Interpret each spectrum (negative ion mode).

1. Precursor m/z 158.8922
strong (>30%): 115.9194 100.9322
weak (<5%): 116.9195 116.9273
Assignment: Likely inorganic or metal-containing ion. The spectrum may be mixed. Eluted at 23.4 min. CE 21.5.

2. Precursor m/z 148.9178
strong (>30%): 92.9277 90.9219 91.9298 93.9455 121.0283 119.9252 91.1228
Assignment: Likely inorganic or metal-containing ion. Eluted at 23.4 min. CE 21.5.

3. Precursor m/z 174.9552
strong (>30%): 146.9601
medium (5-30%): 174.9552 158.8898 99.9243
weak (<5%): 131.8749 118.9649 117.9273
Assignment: Likely inorganic or metal-containing ion. Eluted at 23.4 min. CE 21.5.

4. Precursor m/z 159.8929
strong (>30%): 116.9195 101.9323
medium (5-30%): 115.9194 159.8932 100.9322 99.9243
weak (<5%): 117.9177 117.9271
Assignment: Likely inorganic or metal-containing ion. The spectrum may be mixed. Eluted at 23.4 min. CE 21.5.

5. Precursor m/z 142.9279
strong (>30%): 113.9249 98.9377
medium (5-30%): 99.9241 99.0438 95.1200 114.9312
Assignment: Likely inorganic or metal-containing ion. Eluted at 23.4 min. CE 21.5.

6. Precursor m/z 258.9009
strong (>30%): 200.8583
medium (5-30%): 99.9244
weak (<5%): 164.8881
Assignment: Likely inorganic or metal-containing ion. A better scan would help confirm this. Eluted at 23.4 min. CE 21.5.

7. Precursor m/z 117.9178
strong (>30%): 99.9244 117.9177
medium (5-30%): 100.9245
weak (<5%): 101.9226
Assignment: Likely inorganic or metal-containing ion. A better scan would help confirm this. The spectrum may be mixed. Eluted at 23.4 min. CE 21.5.

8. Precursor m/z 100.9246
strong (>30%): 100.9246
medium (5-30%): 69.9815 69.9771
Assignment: Likely inorganic or metal-containing ion. The spectrum may be mixed. Eluted at 23.4 min. CE 21.5.

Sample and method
Organism or sample type: Solanum lycopersicum
Acquired on: Thermo Q Exactive Plus Orbitrap
This injection: treatment: hypoxia (48 h waterlogging); method: C30 reversed phase, negative mode; extract: isopropanol/chloroform/methanol lipid extraction; material: roots; strain: Moneymaker; chromatography: Reversed phase; Thermo Accucore C30 (150 x 2.1mm,2.6um)
Data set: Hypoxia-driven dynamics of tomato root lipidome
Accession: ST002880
